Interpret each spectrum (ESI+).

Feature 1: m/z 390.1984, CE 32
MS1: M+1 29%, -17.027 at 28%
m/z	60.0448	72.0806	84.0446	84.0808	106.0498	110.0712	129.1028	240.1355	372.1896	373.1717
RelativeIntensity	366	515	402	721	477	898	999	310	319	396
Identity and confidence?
[M+H]+ of C15H27N5O7; a weak lead is Gln-Lys-Asp, NCCCCC(NC(=O)C(N)CCC(N)=O)C(=O)NC(CC(=O)O)C(=O)O or something close to it. Class: Polypeptides. Estimated probability 0.50. RT = 2.9 min.
Assigned peaks: 373.1717 C15H25N4O7+ loss of NH3; 129.1028 C6H13N2O+; 110.0712 C5H8N3+; 106.0498 C3H8NO3+; 84.0808 C5H10N+; 84.0446 C4H6NO+; 72.0806 C4H10N+; 60.0448 C2H6NO+
Ranked candidates for C15H27N5O7 [M+H]+: Gln-Lys-Asp, NCCCCC(NC(=O)C(N)CCC(N)=O)C(=O)NC(CC(=O)O)C(=O)O: 0.15; none of these: 0.85

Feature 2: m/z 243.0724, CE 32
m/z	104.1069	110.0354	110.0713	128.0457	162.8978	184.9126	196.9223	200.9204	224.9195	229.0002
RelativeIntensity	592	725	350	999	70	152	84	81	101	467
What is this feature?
By mass alone: 110.0713 C5H8N3+, 104.1069 C5H14NO+. Often a marker: 110.0713 (histidine immonium), 104.1069 (choline); isomers are possible. The spectrum may be mixed. RT = 3.0 min

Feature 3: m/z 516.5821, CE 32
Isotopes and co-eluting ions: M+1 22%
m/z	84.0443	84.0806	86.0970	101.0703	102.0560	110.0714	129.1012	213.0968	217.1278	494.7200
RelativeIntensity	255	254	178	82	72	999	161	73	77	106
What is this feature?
By mass alone: 110.0714 C5H8N3+, 86.0970 C5H12N+, 84.0806 C5H10N+, 84.0443 C4H6NO+. Often a marker: 110.0714 (histidine immonium), 86.0970 (leucine or isoleucine immonium), 84.0806 (lysine or pipecolate immonium); isomers are possible. RT = 2.9 min

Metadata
Instrument: Thermo Q Exactive HF-X Orbitrap
Sample: run type: pooled QC; material: Seminal plasma; chromatography: Reversed phase; Acquity UPLC HSS T3 C18 (100 x 2.1mm, 1.8um)
Data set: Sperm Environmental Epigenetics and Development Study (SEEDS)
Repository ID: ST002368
